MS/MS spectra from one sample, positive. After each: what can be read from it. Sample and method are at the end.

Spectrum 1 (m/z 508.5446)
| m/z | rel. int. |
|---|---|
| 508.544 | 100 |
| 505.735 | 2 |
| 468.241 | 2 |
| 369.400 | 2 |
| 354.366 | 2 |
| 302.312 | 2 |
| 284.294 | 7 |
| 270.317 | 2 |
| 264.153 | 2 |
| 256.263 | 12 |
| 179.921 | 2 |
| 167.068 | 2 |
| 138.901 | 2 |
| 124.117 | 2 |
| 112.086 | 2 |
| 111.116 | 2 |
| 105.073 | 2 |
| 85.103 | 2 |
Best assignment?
Best ion formula, uncertain: C34H70NO+. Retention 9.4 min.

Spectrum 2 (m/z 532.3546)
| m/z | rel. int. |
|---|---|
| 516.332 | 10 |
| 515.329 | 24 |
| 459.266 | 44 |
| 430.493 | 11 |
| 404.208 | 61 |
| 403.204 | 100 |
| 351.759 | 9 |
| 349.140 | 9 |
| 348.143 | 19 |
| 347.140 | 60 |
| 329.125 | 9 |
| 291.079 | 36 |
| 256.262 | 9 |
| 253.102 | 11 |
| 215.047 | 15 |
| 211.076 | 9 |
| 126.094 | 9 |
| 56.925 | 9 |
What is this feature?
Best ion formula, uncertain: C33H46N3O3+. A better scan would help confirm this. Retention 9.6 min.
Annotated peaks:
  211.076 = C14H11O2+
  253.102 = C20H13+
  256.262 = C16H34NO+
  347.140 = C21H19N2O3+ (C12H27N lost)
  403.204 = C25H27N2O3+ (C8H19N lost)
  459.266 = C29H35N2O3+ (C4H11N lost)
  515.329 = C33H43N2O3+ (NH3 lost)

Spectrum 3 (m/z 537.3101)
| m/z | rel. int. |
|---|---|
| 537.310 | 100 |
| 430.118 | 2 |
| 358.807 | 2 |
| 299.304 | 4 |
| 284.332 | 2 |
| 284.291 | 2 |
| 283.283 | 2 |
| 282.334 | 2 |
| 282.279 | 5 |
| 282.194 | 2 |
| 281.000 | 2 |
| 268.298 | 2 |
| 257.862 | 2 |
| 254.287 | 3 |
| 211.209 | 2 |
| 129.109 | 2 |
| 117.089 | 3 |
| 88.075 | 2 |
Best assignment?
Best ion formula, uncertain: C31H47NaO4P+. This ion alone may not settle the call. Retention 9.6 min.

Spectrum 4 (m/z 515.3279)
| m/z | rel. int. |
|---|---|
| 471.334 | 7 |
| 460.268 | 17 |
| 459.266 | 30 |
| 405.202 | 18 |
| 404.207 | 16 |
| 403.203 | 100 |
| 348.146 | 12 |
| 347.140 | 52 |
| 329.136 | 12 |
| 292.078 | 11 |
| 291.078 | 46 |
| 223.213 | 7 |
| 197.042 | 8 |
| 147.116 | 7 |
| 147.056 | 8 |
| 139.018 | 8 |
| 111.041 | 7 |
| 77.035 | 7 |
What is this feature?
Likely formula C31H47O4P ([M+H]+, ion C31H48O4P+). Retention 9.6 min.
Annotated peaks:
  147.116 = C11H15+
  291.078 = C15H16O4P+
  347.140 = C19H24O4P+ (C12H24 lost)
  403.203 = C23H32O4P+ (C8H16 lost)
  459.266 = C27H40O4P+ (C4H8 lost)
Structure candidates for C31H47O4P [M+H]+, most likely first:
  CC(=O)CP(=O)(Oc1ccc(C(C)(C)C)cc1C(C)(C)C)Oc1ccc(C(C)(C)C)cc1C(C)(C)C (in silico): 0.06
  CC(C)(C)c1cc2c(c(C(C)(C)C)c1)OP(=O)(O)Oc1c(cc(C(C)(C)C)cc1C(C)(C)C)CCC2: 0.06
  not listed: 0.88

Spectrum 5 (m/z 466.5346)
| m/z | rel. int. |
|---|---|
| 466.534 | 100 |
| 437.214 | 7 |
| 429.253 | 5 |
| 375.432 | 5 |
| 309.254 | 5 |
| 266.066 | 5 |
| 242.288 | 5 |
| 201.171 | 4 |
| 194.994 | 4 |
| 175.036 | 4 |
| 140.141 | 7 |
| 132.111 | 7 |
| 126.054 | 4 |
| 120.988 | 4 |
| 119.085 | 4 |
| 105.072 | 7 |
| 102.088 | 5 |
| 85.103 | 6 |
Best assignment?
Best ion formula, uncertain: C32H68N+. Retention 9.9 min.

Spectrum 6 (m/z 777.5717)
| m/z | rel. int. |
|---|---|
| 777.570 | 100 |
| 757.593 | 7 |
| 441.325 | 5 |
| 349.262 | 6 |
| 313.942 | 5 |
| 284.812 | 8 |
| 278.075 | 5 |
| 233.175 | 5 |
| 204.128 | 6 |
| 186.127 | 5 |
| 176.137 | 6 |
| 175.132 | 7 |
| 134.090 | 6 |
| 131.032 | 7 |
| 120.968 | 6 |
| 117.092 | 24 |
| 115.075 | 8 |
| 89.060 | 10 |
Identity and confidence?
By mass alone: 89.060 C4H9O2+. Often a marker: 89.060 (polyethylene glycol unit); isomers are possible. Retention 9.9 min.

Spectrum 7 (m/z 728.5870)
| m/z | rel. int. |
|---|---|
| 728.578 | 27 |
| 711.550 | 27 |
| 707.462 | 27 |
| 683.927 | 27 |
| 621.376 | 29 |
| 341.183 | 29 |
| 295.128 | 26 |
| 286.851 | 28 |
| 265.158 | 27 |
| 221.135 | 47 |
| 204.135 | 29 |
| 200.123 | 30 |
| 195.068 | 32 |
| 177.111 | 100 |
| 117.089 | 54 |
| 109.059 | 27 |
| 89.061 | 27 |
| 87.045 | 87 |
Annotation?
Best ion formula, uncertain: C38H82NO11+. Retention 10.0 min.

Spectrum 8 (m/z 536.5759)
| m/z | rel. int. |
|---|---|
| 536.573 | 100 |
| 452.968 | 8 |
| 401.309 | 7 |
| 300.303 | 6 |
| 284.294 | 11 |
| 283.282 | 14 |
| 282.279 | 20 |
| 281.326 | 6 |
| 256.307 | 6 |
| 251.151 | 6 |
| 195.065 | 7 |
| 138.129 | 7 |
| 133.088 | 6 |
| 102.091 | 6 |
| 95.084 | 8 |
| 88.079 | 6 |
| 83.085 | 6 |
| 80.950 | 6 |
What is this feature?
Best ion formula, uncertain: C36H74NO+. A better scan would help confirm this. Retention 10.0 min.

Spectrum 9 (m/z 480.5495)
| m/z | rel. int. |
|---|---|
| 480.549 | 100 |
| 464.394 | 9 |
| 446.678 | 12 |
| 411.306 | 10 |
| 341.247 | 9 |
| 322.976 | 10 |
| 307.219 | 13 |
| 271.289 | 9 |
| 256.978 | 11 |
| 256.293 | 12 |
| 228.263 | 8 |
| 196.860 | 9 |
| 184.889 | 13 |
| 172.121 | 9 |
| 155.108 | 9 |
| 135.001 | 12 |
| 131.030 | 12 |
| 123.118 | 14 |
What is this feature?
Best ion formula, uncertain: C33H70N+. Retention 10.0 min.

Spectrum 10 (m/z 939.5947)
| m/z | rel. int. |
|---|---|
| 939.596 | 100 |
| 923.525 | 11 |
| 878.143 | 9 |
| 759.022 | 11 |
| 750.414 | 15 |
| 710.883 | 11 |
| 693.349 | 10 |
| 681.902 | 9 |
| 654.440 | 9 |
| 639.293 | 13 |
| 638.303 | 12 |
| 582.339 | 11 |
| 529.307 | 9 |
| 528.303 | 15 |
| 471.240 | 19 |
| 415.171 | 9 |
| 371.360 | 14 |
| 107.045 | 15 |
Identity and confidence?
Best ion formula, uncertain: C56H84NaO10+. This ion alone may not settle the call. Retention 10.1 min.

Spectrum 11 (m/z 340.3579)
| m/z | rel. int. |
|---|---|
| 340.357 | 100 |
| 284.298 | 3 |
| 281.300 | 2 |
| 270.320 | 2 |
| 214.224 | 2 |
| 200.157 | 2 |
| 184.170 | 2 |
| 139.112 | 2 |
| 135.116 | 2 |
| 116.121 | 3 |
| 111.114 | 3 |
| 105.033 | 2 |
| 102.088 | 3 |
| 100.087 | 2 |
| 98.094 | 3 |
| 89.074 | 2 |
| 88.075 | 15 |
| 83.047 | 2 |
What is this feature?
Best ion formula, uncertain: C22H46NO+. Retention 10.2 min.

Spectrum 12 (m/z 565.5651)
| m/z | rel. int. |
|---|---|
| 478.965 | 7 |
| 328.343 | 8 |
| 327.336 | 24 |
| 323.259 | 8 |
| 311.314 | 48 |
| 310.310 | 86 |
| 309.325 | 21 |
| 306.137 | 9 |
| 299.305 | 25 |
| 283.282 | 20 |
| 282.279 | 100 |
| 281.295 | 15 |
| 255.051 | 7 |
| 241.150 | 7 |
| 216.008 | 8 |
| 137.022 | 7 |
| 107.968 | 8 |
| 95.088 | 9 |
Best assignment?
Likely N-[2-(hexadecanoylamino)ethyl]octadecanamide, CCCCCCCCCCCCCCCCCC(=O)NCCNC(=O)CCCCCCCCCCCCCCC or a close isomer (C36H72N2O2, [M+H]+). Retention 10.2 min.
Annotated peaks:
  281.295 = C18H37N2+
  282.279 = C18H36NO+
  299.305 = C18H39N2O+
  309.325 = C20H41N2+
  310.310 = C20H40NO+
  327.336 = C20H43N2O+
Structure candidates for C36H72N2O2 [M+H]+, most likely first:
  N-[2-(hexadecanoylamino)ethyl]octadecanamide, CCCCCCCCCCCCCCCCCC(=O)NCCNC(=O)CCCCCCCCCCCCCCC: 0.74
  not listed: 0.26

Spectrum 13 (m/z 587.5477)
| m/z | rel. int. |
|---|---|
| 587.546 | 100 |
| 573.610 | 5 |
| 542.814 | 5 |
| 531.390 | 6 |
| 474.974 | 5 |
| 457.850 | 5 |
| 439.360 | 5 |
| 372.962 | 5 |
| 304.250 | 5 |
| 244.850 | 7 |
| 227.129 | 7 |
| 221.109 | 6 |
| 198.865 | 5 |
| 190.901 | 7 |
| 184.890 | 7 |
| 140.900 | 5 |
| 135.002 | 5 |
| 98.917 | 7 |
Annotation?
The ion is C36H72N2NaO2+. This ion alone may not settle the call. Retention 10.3 min.

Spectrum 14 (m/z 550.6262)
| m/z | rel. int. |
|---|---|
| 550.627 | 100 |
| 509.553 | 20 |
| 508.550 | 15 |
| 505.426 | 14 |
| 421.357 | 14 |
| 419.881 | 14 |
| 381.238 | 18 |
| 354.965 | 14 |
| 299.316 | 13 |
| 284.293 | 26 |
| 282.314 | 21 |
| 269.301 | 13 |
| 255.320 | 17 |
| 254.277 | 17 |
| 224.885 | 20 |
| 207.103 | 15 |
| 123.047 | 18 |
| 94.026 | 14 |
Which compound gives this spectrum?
Best ion formula, uncertain: C38H80N+. A better scan would help confirm this. Much of the strong signal is not assigned to this ion. Retention 10.3 min.

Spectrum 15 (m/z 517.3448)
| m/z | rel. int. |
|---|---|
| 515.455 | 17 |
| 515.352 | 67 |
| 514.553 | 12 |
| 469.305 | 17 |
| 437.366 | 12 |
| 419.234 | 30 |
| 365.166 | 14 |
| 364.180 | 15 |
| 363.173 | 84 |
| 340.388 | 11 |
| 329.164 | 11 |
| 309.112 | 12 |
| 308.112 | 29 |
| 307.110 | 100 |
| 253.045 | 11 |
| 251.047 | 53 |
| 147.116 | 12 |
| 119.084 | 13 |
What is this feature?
Likely formula C31H49O4P ([M+H]+, ion C31H50O4P+). A better scan would help confirm this. Retention 10.3 min.
Annotated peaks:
  119.084 = C9H11+
  147.116 = C11H15+
  251.047 = C12H12O4P+
  307.110 = C16H20O4P+
  363.173 = C20H28O4P+ (C11H22 lost)
  419.234 = C24H36O4P+ (C7H14 lost)
Structure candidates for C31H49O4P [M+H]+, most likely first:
  CC(C)OP(=O)(Oc1ccc(C(C)(C)C)cc1C(C)(C)C)Oc1ccc(C(C)(C)C)cc1C(C)(C)C (in silico): 0.13
  CCCOP(=O)(Oc1ccc(C(C)(C)C)cc1C(C)(C)C)Oc1ccc(C(C)(C)C)cc1C(C)(C)C (in silico): 0.06
  not listed: 0.81

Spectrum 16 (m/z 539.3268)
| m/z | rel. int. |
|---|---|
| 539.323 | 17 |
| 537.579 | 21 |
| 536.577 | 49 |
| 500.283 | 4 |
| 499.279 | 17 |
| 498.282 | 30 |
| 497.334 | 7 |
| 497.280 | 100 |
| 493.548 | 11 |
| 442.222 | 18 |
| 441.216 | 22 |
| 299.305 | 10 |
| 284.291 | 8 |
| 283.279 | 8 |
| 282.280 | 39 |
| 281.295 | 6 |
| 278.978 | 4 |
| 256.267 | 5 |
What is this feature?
Best ion formula, uncertain: C31H49NaO4P+. This ion alone may not settle the call. Retention 10.4 min.

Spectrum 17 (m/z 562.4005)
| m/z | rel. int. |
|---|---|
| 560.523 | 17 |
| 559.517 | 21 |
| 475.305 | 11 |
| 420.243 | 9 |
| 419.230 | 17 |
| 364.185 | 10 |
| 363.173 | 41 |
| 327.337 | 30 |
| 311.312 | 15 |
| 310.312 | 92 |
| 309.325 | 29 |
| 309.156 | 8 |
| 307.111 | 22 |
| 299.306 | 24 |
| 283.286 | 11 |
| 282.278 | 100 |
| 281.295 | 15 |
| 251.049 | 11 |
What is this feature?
Best ion formula, uncertain: C33H57NO4P+. Retention 10.4 min.
Annotated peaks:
  282.278 = C18H36NO+
  310.312 = C20H40NO+
  363.173 = C20H28O4P+ (C13H29N lost)
Structure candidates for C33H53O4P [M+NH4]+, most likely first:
  bis(2,4-ditert-butylphenyl) pentyl phosphate, CCCCCOP(=O)(Oc1ccc(C(C)(C)C)cc1C(C)(C)C)Oc1ccc(C(C)(C)C)cc1C(C)(C)C: 0.12
  not listed: 0.88

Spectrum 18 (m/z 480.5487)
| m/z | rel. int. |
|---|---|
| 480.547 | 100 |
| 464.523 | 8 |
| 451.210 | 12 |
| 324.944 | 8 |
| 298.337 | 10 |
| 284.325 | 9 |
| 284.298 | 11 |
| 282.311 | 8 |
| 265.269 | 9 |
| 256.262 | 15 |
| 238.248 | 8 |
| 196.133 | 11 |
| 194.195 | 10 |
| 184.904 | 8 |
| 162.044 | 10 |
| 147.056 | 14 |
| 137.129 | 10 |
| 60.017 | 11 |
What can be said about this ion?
Best ion formula, uncertain: C33H70N+. A better scan would help confirm this. Retention 10.5 min.

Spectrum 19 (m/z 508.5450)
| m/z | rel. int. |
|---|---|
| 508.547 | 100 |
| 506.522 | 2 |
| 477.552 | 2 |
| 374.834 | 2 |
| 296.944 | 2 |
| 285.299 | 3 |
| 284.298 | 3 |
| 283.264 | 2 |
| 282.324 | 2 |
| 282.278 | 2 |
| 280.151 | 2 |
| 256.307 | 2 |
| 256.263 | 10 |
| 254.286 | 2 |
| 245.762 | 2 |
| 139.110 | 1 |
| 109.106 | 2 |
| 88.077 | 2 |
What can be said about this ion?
Best ion formula, uncertain: C34H70NO+. Retention 10.5 min.

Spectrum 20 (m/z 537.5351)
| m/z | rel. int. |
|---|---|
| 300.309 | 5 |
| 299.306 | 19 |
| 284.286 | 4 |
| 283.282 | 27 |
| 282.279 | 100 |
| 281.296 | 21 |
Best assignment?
[M+H]+ of C34H68N2O2; a weak lead is N-[2-(hexadecanoylamino)ethyl]hexadecanamide, CCCCCCCCCCCCCCCC(=O)NCCNC(=O)CCCCCCCCCCCCCCC or something close to it. Likely class: Fatty Acyls. Retention 10.5 min.
Annotated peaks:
  281.296 = C18H37N2+
  282.279 = C18H36NO+
  299.306 = C18H39N2O+
Structure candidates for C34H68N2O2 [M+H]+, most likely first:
  N-[2-(hexadecanoylamino)ethyl]hexadecanamide, CCCCCCCCCCCCCCCC(=O)NCCNC(=O)CCCCCCCCCCCCCCC: 0.66
  not listed: 0.34

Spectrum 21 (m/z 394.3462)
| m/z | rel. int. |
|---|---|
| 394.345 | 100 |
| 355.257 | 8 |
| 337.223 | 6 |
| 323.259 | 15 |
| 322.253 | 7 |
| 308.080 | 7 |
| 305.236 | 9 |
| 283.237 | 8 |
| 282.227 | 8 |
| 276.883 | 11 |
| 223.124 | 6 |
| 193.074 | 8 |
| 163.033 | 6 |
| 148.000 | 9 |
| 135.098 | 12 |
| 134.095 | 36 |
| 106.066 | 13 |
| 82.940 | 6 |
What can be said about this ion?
Likely formula C28H43N ([M+H]+, ion C28H44N+). Retention 10.5 min.

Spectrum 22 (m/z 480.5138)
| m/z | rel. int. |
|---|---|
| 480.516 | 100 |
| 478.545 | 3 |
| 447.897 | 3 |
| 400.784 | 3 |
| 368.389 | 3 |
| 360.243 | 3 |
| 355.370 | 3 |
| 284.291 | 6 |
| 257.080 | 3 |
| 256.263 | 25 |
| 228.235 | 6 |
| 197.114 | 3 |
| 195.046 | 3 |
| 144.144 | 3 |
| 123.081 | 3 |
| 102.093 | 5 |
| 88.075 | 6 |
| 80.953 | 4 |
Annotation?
Best ion formula, uncertain: C32H66NO+. Retention 10.6 min.

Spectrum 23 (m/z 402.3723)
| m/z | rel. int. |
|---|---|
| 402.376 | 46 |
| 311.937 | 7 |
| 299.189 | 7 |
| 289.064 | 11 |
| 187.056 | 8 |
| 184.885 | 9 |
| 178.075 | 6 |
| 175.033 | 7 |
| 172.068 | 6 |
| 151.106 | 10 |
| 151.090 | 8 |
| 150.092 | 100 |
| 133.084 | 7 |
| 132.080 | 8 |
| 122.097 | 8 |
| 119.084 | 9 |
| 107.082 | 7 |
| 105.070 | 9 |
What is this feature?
By mass alone: 122.097 C8H12N+, 105.070 C8H9+. Formula candidates: C27H48NO+ 0.33. Retention 10.8 min.

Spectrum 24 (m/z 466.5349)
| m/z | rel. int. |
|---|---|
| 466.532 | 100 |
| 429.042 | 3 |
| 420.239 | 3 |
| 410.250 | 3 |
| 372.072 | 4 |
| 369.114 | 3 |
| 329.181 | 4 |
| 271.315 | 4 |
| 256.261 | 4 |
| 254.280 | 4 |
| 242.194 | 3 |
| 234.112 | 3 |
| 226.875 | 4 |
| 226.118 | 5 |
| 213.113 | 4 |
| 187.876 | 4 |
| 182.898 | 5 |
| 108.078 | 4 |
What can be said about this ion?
Best ion formula, uncertain: C32H68N+. Retention 10.9 min.

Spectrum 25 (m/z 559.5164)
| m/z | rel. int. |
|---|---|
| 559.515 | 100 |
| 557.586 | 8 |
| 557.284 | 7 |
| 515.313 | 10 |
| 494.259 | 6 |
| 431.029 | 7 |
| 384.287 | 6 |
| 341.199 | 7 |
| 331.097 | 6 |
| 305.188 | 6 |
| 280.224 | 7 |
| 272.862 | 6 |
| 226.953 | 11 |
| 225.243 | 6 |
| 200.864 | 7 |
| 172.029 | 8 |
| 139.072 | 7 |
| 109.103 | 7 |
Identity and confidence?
Best ion formula, uncertain: C34H68N2NaO2+. This ion alone may not settle the call. Retention 11.0 min.

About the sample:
Study organism: Homo sapiens
Instrument: maXis
Preparation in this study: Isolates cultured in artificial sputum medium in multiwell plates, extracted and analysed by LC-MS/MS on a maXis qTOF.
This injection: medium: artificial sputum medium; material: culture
Study: CF Strains ASM Media
